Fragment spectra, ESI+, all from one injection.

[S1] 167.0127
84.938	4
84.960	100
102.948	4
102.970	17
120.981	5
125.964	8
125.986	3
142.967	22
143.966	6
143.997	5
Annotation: Likely inorganic or metal-containing ion. Estimated probability 0.80. Eluted at 302 s.

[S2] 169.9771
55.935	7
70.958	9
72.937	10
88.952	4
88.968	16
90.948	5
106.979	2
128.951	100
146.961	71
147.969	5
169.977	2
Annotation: Likely inorganic or metal-containing ion. Estimated probability 0.80. Eluted at 309 s.

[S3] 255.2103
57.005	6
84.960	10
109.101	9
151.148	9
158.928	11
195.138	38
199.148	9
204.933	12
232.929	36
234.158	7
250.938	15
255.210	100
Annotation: The ion is C19H27+. This scan alone may not settle the call. Much of the strong signal is not assigned to this ion. Eluted at 291 s.

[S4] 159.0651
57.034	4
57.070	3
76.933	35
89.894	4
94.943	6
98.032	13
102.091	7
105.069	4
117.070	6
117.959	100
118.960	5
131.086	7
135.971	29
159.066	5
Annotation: Likely inorganic or metal-containing ion. This scan alone may not settle the call. Estimated probability 0.78. Eluted at 312 s.

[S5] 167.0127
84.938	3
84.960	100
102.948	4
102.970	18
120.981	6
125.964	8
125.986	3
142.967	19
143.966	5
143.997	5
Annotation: Likely inorganic or metal-containing ion. Estimated probability 0.80. Eluted at 291 s.

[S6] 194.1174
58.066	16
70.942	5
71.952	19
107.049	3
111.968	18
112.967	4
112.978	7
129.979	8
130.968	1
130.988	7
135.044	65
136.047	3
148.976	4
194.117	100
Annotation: C11H16NO2+; most likely C11H16NO2 as [M]+. No structure assigned. Estimated probability 0.81. Eluted at 322 s.
Chance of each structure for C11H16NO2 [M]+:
- (4-carboxyphenyl)methyl-trimethylazanium, C[N+](C)(C)Cc1ccc(C(=O)O)cc1, p=48%
- (3-carboxyphenyl)methyl-trimethylazanium, C[N+](C)(C)Cc1cccc(C(=O)O)c1, p=3%
- other, p=49%
Peak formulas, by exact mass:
- 194.117 C11H16NO2+ precursor
- 135.044 C8H7O2+ (C3H9N lost)
- 107.049 C7H7O+ (C4H9NO lost)
- 58.066 C3H8N+ (C8H8O2 lost)

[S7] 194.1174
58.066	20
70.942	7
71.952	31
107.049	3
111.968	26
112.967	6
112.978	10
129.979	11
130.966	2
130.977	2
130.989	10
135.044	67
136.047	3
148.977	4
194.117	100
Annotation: C11H16NO2+; most likely C11H16NO2 as [M]+. No structure assigned. Eluted at 312 s.

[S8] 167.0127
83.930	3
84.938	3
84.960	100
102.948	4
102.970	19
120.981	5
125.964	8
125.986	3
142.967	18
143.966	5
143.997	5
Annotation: Likely inorganic or metal-containing ion. Estimated probability 0.80. Eluted at 314 s.

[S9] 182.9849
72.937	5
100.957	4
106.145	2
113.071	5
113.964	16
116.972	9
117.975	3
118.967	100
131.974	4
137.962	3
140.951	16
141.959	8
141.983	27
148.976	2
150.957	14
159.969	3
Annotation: Likely inorganic or metal-containing ion. Estimated probability 0.80. Eluted at 316 s.

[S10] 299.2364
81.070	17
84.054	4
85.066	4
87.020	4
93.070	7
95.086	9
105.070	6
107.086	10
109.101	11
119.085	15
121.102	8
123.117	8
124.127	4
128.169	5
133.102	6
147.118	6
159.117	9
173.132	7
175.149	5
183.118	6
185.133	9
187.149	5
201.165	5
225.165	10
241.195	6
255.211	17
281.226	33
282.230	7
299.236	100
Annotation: [M+H-H2O]+ of C21H32O2; best candidate, uncertain: 5beta-pregnan-3,20-dione, CC(=O)C1CCC2C3CCC4CC(=O)CCC4(C)C3CCC12C. Estimated probability 0.62. Eluted at 294 s.
Chance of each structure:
- 5beta-pregnan-3,20-dione, CC(=O)C1CCC2C3CCC4CC(=O)CCC4(C)C3CCC12C as [M+H-H2O]+, p=62%
- CC1=CCC2C3=C(CCC2(C)C1)C1(C)CCC(=O)CC1CC3 as [M+H]+, p=6%
- C=C1CCCCC1=CC=C1CCCC2(C)C(C(C)=O)CCC12 as [M+H]+, p=5%
- other, p=27%
Peak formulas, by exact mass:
- 299.236 C21H31O+ precursor
- 281.226 C21H29+ (H2O lost)
- 255.211 C19H27+ (C2H4O lost)
- 241.195 C18H25+ (C3H6O lost)
- 201.165 C15H21+ (C6H10O lost)
- 187.149 C14H19+ (C7H12O lost)
- 185.133 C14H17+ (C7H14O lost)
- 175.149 C13H19+ (C8H12O lost)
- 173.132 C13H17+ (C8H14O lost)
- 159.117 C12H15+ (C9H16O lost)
- 147.118 C11H15+ (C10H16O lost)
- 133.102 C10H13+ (C11H18O lost)
- 123.117 C9H15+ (C12H16O lost)
- 121.102 C9H13+ (C12H18O lost)
- 119.085 C9H11+ (C12H20O lost)
- 109.101 C8H13+ (C13H18O lost)
- 107.086 C8H11+ (C13H20O lost)
- 105.070 C8H9+ (C13H22O lost)
- 95.086 C7H11+
- 93.070 C7H9+
- 85.066 C5H9O+
- 81.070 C6H9+

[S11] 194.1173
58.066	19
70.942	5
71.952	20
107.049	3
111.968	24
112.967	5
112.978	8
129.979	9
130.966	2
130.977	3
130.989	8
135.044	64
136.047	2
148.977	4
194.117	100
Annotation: C11H16NO2+; most likely C11H16NO2 as [M]+. No structure assigned. Estimated probability 0.81. Eluted at 301 s.
Chance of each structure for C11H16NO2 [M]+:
- (4-carboxyphenyl)methyl-trimethylazanium, C[N+](C)(C)Cc1ccc(C(=O)O)cc1, p=48%
- (3-carboxyphenyl)methyl-trimethylazanium, C[N+](C)(C)Cc1cccc(C(=O)O)c1, p=3%
- other, p=49%
Peak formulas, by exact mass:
- 194.117 C11H16NO2+ precursor
- 135.044 C8H7O2+ (C3H9N lost)
- 107.049 C7H7O+ (C4H9NO lost)
- 58.066 C3H8N+ (C8H8O2 lost)

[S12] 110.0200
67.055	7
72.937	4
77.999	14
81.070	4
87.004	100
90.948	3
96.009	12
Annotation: Likely magnesium adduct ion: MgC2H4N3O+. This scan alone may not settle the call. Estimated probability 0.90. Eluted at 310 s.

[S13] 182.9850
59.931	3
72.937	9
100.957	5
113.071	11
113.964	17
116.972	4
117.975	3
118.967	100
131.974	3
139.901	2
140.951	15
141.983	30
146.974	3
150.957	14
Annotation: Likely inorganic or metal-containing ion. Estimated probability 0.80. Eluted at 291 s.

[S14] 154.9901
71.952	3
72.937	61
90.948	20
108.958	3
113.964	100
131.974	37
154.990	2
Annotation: Likely inorganic or metal-containing ion. Estimated probability 0.80. Eluted at 303 s.

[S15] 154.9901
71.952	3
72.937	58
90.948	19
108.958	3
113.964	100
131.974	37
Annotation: Likely inorganic or metal-containing ion. Estimated probability 0.80. Eluted at 292 s.

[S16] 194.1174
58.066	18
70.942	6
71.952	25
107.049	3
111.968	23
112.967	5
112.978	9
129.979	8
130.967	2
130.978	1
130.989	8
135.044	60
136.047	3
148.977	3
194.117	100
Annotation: C11H16NO2+; most likely C11H16NO2 as [M]+. No structure assigned. Estimated probability 0.81. Eluted at 291 s.
Chance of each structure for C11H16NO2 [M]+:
- (4-carboxyphenyl)methyl-trimethylazanium, C[N+](C)(C)Cc1ccc(C(=O)O)cc1, p=48%
- (3-carboxyphenyl)methyl-trimethylazanium, C[N+](C)(C)Cc1cccc(C(=O)O)c1, p=3%
- other, p=49%
Peak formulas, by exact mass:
- 194.117 C11H16NO2+ precursor
- 135.044 C8H7O2+ (C3H9N lost)
- 107.049 C7H7O+ (C4H9NO lost)
- 58.066 C3H8N+ (C8H8O2 lost)

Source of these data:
Species: Rattus
Acquired on: Q Exactive
Preparation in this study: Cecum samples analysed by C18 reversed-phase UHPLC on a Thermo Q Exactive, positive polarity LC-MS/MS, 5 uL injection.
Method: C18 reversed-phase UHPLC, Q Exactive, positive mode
Material: cecum
Dataset: SEED - Rat Cecum
Tags: SEED, CMI, rat, cecum
